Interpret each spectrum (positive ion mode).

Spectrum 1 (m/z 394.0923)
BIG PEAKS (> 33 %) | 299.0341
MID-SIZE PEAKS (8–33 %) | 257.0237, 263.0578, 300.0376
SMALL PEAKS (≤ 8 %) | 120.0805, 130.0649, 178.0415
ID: Main product ions: 299.0341 C13H13Cl2N2O2+, 263.0578 C13H12ClN2O2+, 257.0237 C11H11Cl2N2O+, 178.0415 C10H9ClN+, 130.0649 C9H8N+, 120.0805 C8H10N+. C15H22Cl2N3O5+; most likely C15H18Cl2N2O5 as [M+NH4]+. No structure assigned. Estimated probability 0.81. Elutes at 3.3 min.
Chance of each structure for C15H18Cl2N2O5 [M+NH4]+: CC(=O)Nc1ccc(C(O)C(COC(C)=O)NC(=O)C(Cl)Cl)cc1 (in silico): 20%; something else: 80%

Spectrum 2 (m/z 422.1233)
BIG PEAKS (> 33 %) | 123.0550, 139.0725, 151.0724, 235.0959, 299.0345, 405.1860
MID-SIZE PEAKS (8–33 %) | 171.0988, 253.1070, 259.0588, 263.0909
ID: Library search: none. Tentative formulas, best first: C16H20N7O5S+ (score 0.36, explains 94%). By mass alone: 123.0550 C6H7N2O+. Elutes at 3.3 min.

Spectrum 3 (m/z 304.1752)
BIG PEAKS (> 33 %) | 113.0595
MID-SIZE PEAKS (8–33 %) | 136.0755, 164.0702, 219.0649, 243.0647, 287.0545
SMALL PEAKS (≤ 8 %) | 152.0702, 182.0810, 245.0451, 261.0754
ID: Fragments: 164.0702 C9H10NO2+, 152.0702 C8H10NO2+, 113.0595 C6H9O2+. Tentatively C=C(C)C(=O)OCCOCCOCCOC(=O)C(=C)C (C14H22O6, [M+NH4]+). Estimated probability 0.60. Elutes at 3.3 min.
Chance of each structure for C14H22O6 [M+NH4]+: C=C(C)C(=O)OCCOCCOCCOC(=O)C(=C)C: 60%; something else: 40%

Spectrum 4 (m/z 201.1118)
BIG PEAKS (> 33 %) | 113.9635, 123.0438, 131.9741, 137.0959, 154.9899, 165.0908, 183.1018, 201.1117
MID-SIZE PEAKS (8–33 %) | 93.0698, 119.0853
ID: Fragment formulas: 183.1018 C10H15O3+, 165.0908 C10H13O2+, 137.0959 C9H13O+, 123.0438 C7H7O2+. C10H17O4+; most likely C10H16O4 as [M+H]+. No structure assigned. Estimated probability 0.88. Elutes at 3.3 min.

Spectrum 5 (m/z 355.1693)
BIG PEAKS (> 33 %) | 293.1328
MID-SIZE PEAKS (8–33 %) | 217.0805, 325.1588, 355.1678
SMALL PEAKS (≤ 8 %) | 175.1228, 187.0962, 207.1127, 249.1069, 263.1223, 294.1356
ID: Tentative composition C12H24N6NaO5+. Estimated probability 0.67. Elutes at 3.3 min.
Chance of each structure for C12H24N6O5 [M+Na]+: COCN(COC)c1nc(NCO)nc(N(COC)COC)n1: 20%; COCNc1nc(N(CO)COC)nc(N(COC)COC)n1: 15%; something else: 65%

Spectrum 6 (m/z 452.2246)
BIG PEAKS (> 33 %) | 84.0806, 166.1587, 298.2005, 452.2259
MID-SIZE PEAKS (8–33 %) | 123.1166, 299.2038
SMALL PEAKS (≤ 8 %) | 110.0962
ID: Tentatively COC(=O)CCC(=O)OCCN1C(C)(C)CC(OC(=O)CCC(=O)OC)CC1(C)C (C21H35NO8, [M+Na]+). Estimated probability 0.52. Elutes at 3.4 min.
Chance of each structure for C21H35NO8 [M+Na]+: COC(=O)CCC(=O)OCCN1C(C)(C)CC(OC(=O)CCC(=O)OC)CC1(C)C: 52%; something else: 48%

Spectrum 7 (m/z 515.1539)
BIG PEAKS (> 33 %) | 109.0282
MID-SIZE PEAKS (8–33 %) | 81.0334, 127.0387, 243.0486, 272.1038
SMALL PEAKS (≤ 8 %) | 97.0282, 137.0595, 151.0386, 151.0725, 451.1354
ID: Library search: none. Formula: undetermined. By mass alone: 137.0595 C8H9O2+, 127.0387 C6H7O3+, 109.0282 C6H5O2+, 97.0282 C5H5O2+, 81.0334 C5H5O+. Elutes at 3.4 min.

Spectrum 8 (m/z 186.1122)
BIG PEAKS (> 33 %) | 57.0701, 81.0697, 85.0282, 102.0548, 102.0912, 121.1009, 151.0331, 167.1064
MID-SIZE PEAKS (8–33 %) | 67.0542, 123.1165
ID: C9H16NO3+; most likely C9H15NO3 as [M+H]+. No structure assigned. Estimated probability 0.81. Elutes at 3.4 min.
Chance of each structure for C9H15NO3 [M+H]+: CC(=O)CC(=O)NC(=O)CC(C)C (in silico): 7%; 2-methyl-N-(3-oxobutanoyl)butanamide, CCC(C)C(=O)NC(=O)CC(C)=O: 6%; N-(3-oxobutanoyl)pentanamide, CCCCC(=O)NC(=O)CC(C)=O: 4%; something else: 83%

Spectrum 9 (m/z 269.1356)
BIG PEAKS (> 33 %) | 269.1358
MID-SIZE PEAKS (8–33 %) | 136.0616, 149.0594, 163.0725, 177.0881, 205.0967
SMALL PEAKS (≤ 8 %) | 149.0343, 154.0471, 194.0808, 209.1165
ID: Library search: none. Formula: undetermined. By mass alone: 136.0616 C5H6N5+. Elutes at 3.4 min.

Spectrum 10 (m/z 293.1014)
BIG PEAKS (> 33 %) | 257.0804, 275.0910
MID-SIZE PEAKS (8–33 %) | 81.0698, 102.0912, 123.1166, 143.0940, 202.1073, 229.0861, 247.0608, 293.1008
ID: Likely Altenuene, COc1cc(O)c2c(c1)C1=CC(O)C(O)CC1(C)OC2=O (C15H16O6, [M+H]+). Estimated probability 0.75. Elutes at 3.4 min.
Chance of each structure for C15H16O6 [M+H]+: Altenuene, COc1cc(O)c2c(c1)C1=CC(O)C(O)CC1(C)OC2=O: 75%; something else: 25%

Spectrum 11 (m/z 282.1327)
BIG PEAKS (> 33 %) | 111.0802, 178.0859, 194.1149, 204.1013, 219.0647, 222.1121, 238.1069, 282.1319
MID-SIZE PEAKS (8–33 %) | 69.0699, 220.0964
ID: The ion is C14H20NO5+. This scan alone may not settle the call. Estimated probability 0.96. Elutes at 3.4 min.

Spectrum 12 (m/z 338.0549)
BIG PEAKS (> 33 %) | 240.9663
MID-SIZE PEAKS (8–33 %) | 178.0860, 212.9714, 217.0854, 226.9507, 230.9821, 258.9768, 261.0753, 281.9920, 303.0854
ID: Likely inorganic or metal-containing ion. This scan alone may not settle the call. Estimated probability 0.78. Elutes at 3.4 min.

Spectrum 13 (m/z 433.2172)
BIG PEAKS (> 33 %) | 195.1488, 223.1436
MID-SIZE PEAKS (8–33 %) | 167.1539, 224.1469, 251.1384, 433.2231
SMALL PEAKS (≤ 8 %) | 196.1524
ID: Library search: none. Tentative formulas, best first: C20H37N2O4S2+ (score 0.12, explains 90%). By mass alone: 167.1539 C10H19N2+. Elutes at 3.4 min.

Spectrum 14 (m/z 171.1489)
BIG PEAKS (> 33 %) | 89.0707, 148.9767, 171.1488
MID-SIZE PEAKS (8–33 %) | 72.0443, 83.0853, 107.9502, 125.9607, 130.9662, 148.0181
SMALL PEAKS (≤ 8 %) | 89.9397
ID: Tentative composition C9H19N2O+. Elutes at 3.4 min.

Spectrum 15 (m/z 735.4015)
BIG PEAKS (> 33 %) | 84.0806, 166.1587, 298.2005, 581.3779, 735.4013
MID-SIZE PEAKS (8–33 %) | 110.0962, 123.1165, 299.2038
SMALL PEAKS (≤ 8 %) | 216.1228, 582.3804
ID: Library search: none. Formula: undetermined. By mass alone: 166.1587 C11H20N+, 123.1165 C9H15+, 110.0962 C7H12N+, 84.0806 C5H10N+. Elutes at 3.4 min.

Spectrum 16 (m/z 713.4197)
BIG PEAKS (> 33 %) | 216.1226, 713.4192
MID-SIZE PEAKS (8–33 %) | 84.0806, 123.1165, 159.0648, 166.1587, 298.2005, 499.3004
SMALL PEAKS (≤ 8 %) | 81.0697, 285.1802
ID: Tentative composition C36H61N2O12+. Estimated probability 0.67. Elutes at 3.5 min.

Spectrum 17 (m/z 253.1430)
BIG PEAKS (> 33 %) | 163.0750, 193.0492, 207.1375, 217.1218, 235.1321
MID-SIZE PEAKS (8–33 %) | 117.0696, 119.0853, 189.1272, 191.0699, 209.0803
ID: C14H21O4+; most likely C14H20O4 as [M+H]+. No structure assigned. Estimated probability 0.95. Elutes at 3.5 min.

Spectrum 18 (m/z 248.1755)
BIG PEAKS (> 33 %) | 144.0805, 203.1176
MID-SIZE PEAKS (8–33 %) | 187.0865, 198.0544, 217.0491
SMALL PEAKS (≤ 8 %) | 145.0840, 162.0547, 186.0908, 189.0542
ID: Tentatively tryptamine-C4:0, CCCC(=O)NCCc1c[nH]c2ccccc12 or a related isomer (C14H18N2O, [M+NH4]+). Class: Indoles and derivatives. Estimated probability 0.53. Elutes at 3.5 min.

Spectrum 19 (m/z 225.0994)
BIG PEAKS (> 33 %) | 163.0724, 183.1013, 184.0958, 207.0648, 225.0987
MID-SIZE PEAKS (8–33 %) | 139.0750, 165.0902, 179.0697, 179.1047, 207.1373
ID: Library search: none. Formula: undetermined. Elutes at 3.5 min.

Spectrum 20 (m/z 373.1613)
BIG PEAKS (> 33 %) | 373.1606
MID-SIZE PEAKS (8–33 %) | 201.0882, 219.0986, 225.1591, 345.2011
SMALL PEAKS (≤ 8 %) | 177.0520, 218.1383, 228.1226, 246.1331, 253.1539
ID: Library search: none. Formula: undetermined. Elutes at 3.5 min.

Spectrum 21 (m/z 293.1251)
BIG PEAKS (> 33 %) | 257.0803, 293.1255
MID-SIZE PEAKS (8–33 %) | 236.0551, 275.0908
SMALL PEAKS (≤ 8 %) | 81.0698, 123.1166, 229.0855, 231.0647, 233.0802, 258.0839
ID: Tentatively Quinolactacin A, CCC(C)C1N=C(O)c2c1n(C)c1ccccc1c2=O (C16H18N2O2, [M+Na]+). Class: Quinolines and derivatives. Estimated probability 0.64. Elutes at 3.5 min.
Chance of each structure for C16H18N2O2 [M+Na]+: Quinolactacin A, CCC(C)C1N=C(O)c2c1n(C)c1ccccc1c2=O: 64%; Quinolactacin E, CC(C)CC1NC(=O)c2c1n(C)c1ccccc1c2=O: 5%; something else: 31%

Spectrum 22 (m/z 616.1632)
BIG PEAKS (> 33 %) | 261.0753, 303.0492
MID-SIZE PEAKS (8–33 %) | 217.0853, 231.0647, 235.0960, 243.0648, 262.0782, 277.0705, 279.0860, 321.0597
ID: C29H30NO14+; most likely C29H26O14 as [M+NH4]+. No structure assigned. This scan alone may not settle the call. Estimated probability 0.79. Elutes at 3.5 min.

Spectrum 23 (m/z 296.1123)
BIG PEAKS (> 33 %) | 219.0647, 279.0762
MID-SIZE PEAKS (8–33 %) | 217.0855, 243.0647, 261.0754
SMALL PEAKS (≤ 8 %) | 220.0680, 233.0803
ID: The ion is C14H18NO6+. This scan alone may not settle the call. Elutes at 3.5 min.

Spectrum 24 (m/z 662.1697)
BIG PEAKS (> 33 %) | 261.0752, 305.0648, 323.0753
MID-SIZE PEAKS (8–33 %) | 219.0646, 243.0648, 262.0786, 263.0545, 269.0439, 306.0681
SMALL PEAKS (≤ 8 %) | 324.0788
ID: Tentative composition C30H32NO16+. Another ion of the same compound would help confirm this. Estimated probability 0.68. Elutes at 3.6 min.

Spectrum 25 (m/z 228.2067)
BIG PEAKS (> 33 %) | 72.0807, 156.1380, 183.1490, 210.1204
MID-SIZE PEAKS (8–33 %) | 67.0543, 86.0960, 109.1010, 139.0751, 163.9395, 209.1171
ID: The ion is C12H26N3O+. This scan alone may not settle the call. Estimated probability 0.94. Elutes at 3.6 min.

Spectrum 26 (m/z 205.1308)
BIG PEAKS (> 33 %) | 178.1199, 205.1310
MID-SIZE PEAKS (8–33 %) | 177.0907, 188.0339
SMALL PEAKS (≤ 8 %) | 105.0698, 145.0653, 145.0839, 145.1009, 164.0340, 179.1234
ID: Tentative composition C10H18N2NaO+. This scan alone may not settle the call. Estimated probability 0.81. Elutes at 3.6 min.

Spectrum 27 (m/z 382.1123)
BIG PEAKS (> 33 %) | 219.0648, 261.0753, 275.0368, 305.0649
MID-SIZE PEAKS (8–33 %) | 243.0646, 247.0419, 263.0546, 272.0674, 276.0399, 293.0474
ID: C17H20NO9+; most likely C17H16O9 as [M+NH4]+. No structure assigned. Estimated probability 0.90. Elutes at 3.6 min.

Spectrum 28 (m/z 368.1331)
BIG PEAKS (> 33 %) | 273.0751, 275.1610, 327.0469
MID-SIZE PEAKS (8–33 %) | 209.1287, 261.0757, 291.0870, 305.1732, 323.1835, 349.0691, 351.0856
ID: Assigned ions: 273.0751 C15H13O5+, 261.0757 C14H13O5+. Tentative composition C17H22NO8+. Elutes at 3.6 min.

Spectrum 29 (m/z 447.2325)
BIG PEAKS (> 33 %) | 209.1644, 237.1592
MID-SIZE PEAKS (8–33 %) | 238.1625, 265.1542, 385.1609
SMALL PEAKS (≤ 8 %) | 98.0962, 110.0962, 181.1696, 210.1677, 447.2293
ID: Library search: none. Formula: undetermined. By mass alone: 110.0962 C7H12N+, 98.0962 C6H12N+. Elutes at 3.6 min.

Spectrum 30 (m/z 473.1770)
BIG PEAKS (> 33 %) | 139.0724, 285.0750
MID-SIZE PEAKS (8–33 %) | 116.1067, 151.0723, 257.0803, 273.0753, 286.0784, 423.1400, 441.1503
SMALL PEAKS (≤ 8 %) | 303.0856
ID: C23H30NaO9+; most likely C23H30O9 as [M+Na]+. No structure assigned. This scan alone may not settle the call. Estimated probability 0.87. Elutes at 3.6 min.

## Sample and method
Sample origin: Alternaria
Instrument: Q Exactive
Sample: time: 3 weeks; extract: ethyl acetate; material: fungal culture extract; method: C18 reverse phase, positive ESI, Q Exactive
Study: Chemical and Genetic Fungal Diversity
Keywords: LCMS, ALTERNARIA
